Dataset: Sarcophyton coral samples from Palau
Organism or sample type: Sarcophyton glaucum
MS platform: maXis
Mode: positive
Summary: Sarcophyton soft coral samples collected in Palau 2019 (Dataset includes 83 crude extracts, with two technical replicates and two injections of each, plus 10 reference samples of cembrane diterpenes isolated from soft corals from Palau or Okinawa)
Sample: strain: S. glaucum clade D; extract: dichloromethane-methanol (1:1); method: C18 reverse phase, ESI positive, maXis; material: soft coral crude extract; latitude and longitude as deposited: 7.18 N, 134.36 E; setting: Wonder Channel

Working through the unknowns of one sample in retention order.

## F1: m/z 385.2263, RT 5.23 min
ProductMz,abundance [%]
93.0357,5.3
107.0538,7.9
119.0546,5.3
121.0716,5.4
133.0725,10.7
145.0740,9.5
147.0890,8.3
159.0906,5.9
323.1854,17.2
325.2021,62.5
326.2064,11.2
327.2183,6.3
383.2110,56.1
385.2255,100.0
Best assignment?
No annotation.

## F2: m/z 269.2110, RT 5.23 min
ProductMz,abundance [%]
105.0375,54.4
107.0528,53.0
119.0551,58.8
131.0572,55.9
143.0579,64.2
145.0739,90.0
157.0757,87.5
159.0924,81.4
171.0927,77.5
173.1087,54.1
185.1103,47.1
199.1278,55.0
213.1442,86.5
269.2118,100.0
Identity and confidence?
No confident match or formula.

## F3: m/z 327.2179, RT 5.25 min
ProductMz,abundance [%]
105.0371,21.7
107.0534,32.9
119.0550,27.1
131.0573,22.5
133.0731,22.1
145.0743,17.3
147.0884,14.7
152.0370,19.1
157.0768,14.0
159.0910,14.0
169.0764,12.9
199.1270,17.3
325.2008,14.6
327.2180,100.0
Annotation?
Fragments with one fitting formula: 169.0764 C11H9N2+.

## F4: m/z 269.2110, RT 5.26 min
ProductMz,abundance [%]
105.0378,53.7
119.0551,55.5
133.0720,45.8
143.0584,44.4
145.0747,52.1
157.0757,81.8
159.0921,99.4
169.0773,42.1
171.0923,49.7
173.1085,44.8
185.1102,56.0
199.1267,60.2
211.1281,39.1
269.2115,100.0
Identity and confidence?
Not annotated.

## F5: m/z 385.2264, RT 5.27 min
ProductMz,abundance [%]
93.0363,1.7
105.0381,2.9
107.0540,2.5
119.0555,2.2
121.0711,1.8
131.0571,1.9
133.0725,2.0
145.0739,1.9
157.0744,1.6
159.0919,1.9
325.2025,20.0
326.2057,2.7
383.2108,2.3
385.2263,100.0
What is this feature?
Fragments with one fitting formula: 159.0919 C10H11N2+.

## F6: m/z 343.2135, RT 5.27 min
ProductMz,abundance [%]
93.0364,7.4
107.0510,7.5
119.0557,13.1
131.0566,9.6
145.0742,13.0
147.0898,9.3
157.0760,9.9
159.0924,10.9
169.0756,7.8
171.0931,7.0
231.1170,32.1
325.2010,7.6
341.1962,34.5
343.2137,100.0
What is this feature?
Fragments with one fitting formula: 157.0760 C10H9N2+.

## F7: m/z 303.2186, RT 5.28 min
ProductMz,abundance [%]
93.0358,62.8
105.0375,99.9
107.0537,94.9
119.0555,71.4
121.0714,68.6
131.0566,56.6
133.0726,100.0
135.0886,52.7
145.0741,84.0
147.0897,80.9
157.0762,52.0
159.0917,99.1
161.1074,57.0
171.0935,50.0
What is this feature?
Fragments with one fitting formula: 161.1074 C10H13N2+, 159.0917 C10H11N2+, 157.0762 C10H9N2+. Commonly read as 159.0917 (tryptophan immonium), though other structures fit.

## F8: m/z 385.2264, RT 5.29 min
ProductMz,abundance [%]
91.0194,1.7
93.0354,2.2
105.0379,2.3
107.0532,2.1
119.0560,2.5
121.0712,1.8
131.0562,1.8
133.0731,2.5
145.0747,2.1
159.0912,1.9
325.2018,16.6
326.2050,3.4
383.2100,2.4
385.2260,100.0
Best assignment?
Fragments with one fitting formula: 159.0912 C10H11N2+.

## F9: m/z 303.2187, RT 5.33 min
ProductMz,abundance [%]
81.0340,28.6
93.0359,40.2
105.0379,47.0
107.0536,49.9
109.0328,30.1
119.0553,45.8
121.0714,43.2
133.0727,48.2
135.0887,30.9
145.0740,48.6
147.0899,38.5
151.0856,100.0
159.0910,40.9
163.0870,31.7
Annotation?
Fragments with one fitting formula: 81.0340 C5H5O+.

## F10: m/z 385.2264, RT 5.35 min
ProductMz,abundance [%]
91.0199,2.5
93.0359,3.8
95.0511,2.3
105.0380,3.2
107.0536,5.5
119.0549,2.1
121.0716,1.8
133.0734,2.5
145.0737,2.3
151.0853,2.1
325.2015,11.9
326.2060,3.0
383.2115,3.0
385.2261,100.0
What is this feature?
No annotation.

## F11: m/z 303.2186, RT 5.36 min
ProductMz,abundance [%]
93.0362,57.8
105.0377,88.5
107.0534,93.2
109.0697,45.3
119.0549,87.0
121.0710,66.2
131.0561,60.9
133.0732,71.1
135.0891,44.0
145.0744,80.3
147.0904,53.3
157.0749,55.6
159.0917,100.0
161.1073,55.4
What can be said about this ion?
Fragments with one fitting formula: 161.1073 C10H13N2+, 159.0917 C10H11N2+. Commonly read as 159.0917 (tryptophan immonium), though other structures fit.

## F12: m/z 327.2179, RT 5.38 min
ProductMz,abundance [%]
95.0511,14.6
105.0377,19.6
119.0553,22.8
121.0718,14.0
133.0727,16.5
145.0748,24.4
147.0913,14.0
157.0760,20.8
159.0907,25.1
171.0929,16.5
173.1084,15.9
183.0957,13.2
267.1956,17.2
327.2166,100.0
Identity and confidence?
Precursor loses C2H4O2 to 267.1956. Fragments with one fitting formula: 157.0760 C10H9N2+, 147.0913 C9H11N2+.

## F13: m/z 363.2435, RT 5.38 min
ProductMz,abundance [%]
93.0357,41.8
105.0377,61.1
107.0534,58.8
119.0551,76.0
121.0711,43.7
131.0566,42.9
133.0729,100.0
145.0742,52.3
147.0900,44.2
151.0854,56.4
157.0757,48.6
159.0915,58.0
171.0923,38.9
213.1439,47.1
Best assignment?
Fragments with one fitting formula: 171.0923 C11H11N2+, 159.0915 C10H11N2+, 157.0757 C10H9N2+. Commonly read as 159.0915 (tryptophan immonium), though other structures fit.

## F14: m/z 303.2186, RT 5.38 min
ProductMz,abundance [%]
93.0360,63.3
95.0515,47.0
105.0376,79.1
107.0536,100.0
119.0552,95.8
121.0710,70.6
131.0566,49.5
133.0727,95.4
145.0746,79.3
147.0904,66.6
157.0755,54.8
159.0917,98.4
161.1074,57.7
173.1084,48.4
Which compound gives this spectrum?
Fragments with one fitting formula: 161.1074 C10H13N2+, 159.0917 C10H11N2+, 157.0755 C10H9N2+. Commonly read as 159.0917 (tryptophan immonium), though other structures fit.

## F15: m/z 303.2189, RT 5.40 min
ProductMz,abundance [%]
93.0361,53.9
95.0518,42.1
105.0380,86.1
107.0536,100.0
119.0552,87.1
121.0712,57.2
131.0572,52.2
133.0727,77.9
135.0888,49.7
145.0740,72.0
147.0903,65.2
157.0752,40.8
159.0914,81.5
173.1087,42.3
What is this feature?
Fragments with one fitting formula: 159.0914 C10H11N2+. Commonly read as 159.0914 (tryptophan immonium), though other structures fit.

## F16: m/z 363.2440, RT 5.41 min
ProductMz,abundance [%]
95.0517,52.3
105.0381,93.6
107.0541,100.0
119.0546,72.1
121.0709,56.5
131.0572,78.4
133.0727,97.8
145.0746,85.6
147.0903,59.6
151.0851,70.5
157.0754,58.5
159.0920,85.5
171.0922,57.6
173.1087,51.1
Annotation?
Fragments with one fitting formula: 171.0922 C11H11N2+, 159.0920 C10H11N2+. Commonly read as 159.0920 (tryptophan immonium), though other structures fit.

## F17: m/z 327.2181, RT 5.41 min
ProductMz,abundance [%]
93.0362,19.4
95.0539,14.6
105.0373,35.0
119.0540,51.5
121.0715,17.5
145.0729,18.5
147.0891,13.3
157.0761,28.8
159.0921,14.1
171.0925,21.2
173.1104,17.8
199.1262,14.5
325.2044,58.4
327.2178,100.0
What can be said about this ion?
Fragments with one fitting formula: 159.0921 C10H11N2+, 157.0761 C10H9N2+. Commonly read as 159.0921 (tryptophan immonium), though other structures fit.

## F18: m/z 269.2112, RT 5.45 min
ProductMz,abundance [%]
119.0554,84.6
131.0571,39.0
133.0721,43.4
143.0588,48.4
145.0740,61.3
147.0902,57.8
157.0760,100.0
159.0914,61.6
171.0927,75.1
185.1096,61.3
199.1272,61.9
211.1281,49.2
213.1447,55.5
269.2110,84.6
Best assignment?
No annotation.

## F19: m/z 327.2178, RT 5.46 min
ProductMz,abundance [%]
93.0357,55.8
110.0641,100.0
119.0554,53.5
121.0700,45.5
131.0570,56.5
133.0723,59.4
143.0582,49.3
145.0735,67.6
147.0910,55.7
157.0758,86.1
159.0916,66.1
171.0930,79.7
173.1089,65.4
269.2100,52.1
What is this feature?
Fragments with one fitting formula: 159.0916 C10H11N2+, 157.0758 C10H9N2+. Commonly read as 159.0916 (tryptophan immonium), though other structures fit.

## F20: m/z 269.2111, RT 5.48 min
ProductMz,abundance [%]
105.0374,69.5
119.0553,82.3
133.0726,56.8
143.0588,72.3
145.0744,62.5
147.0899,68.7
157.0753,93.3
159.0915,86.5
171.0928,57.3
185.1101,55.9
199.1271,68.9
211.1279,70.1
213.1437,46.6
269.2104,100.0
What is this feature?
Unknown.

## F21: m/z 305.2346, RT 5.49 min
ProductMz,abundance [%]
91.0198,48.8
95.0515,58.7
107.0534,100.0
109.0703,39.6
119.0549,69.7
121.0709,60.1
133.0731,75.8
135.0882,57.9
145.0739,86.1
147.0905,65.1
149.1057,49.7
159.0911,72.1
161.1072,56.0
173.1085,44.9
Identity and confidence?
Fragments with one fitting formula: 161.1072 C10H13N2+.

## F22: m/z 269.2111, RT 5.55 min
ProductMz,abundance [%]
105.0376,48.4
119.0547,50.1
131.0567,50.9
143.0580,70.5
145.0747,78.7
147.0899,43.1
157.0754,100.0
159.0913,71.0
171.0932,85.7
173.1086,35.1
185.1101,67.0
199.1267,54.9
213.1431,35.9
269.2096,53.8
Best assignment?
No annotation.

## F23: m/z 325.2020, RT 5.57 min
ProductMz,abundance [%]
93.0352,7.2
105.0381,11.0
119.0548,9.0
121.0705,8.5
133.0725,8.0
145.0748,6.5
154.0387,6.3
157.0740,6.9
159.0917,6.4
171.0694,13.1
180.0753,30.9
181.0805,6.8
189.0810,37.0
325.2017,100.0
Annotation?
Fragments with one fitting formula: 159.0917 C10H11N2+. Commonly read as 159.0917 (tryptophan immonium), though other structures fit.

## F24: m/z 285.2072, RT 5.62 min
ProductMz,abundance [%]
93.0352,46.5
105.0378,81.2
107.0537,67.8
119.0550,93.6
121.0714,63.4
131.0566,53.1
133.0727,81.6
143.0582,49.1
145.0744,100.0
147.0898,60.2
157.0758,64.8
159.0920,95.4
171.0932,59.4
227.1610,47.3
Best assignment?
Fragments with one fitting formula: 159.0920 C10H11N2+, 157.0758 C10H9N2+. Commonly read as 159.0920 (tryptophan immonium), though other structures fit.

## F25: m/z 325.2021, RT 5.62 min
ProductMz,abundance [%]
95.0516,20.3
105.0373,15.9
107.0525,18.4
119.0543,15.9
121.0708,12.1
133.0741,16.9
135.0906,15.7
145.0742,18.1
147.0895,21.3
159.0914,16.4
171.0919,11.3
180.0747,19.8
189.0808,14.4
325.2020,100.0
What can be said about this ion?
Fragments with one fitting formula: 171.0919 C11H11N2+, 159.0914 C10H11N2+. Commonly read as 159.0914 (tryptophan immonium), though other structures fit.

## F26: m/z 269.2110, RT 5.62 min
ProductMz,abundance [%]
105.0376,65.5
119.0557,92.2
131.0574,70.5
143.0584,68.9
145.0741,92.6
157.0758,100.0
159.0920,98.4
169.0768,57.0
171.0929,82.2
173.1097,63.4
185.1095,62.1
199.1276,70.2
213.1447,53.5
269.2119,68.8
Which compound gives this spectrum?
Unknown.

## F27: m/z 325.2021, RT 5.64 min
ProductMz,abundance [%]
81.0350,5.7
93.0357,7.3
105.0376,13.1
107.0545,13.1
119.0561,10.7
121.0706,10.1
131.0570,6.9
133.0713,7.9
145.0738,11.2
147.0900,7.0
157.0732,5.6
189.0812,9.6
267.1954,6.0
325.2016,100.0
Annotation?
No confident match or formula.

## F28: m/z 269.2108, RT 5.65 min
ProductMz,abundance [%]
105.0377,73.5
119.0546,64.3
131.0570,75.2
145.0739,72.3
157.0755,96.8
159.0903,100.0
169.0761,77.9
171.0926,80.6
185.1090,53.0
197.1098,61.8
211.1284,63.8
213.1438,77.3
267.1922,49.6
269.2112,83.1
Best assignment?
Unknown.

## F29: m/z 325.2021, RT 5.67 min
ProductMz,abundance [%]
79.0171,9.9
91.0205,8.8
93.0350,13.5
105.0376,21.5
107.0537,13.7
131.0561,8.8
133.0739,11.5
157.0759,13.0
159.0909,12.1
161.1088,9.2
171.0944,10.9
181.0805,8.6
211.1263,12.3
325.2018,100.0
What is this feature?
Fragments with one fitting formula: 157.0759 C10H9N2+.
